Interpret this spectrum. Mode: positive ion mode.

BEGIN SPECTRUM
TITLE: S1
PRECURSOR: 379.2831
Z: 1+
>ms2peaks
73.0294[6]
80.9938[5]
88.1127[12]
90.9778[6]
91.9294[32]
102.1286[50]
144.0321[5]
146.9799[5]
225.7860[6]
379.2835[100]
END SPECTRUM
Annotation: Best ion formula, uncertain: C23H39O4+. Possibly formed in the source. Elutes at 5.4 min.

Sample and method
Organism: Homo sapiens
Instrument: Q-Exactive
Study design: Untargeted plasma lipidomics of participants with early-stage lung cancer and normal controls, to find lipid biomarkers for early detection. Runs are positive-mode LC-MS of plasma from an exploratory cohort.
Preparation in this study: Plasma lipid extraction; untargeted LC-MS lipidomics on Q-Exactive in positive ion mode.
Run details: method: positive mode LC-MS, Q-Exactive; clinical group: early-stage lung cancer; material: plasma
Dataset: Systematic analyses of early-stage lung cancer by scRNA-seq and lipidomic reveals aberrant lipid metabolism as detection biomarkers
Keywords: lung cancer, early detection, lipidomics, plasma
